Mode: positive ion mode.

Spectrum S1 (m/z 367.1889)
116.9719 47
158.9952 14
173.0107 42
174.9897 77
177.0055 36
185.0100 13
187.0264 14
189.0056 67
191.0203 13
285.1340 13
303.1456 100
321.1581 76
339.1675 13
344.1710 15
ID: Tentative composition C16H32O7P+. A better scan would help confirm this. Much of the strong signal is not assigned to this ion. RT = 443 s

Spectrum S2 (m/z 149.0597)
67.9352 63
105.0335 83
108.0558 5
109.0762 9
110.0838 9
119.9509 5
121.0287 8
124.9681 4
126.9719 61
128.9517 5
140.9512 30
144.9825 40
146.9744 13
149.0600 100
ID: Ion formula C9H9O2+; adduct and structure open. Possibly formed in the source. RT = 451 s

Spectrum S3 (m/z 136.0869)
71.0294 19
81.0699 3 C6H9+
83.0380 3
91.0006 7
91.0543 13
95.0604 14 C5H7N2+
96.0554 4 C4H6N3+
96.0680 5
100.0059 11
109.0760 56 C6H9N2+
119.0601 4 C7H7N2+
121.9563 3
126.9720 13
136.0865 100 precursor
ID: Ion formula C7H10N3+; adduct and structure open. A better scan would help confirm this. Confidence 0.98. RT = 453 s

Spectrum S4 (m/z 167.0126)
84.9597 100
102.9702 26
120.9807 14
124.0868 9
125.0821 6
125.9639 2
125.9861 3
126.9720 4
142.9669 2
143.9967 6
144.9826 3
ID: Reads as inorganic or metal-containing ion. Confidence 0.80. RT = 459 s

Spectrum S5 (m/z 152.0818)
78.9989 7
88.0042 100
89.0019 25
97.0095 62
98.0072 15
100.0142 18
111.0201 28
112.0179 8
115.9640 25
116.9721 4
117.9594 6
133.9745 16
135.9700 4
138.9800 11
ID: Tentative composition C7H10N3O+. This spectrum alone may not be enough to confirm it. Much of the strong signal is not assigned to this ion. RT = 471 s

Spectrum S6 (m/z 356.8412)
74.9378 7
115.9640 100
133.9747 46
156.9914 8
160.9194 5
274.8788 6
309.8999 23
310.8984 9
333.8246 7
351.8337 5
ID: Reads as inorganic or metal-containing ion. Confidence 0.80. RT = 489 s

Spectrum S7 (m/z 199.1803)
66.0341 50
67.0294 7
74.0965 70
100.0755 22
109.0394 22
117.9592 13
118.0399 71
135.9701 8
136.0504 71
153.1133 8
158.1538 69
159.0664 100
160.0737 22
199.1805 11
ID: Ion formula C11H23N2O+; adduct and structure open. A better scan would help confirm this. Much of the strong signal is not assigned to this ion. RT = 525 s

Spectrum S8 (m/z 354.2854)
55.0542 4 C4H7+
59.0496 12 C3H7O+
68.9586 5
103.0753 100 C5H11O2+
308.8990 61
ID: Ion C17H40NO6+, likely [M+NH4]+ of C17H36O6; structure open. A better scan would help confirm this. Confidence 0.71. RT = 540 s

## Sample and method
Species: Homo sapiens
MS platform: Q Exactive
Method: C18 RP-UHPLC Q Exactive positive
Dilution factor: DF100
Material: feces
Dose: 20 mg feces
Data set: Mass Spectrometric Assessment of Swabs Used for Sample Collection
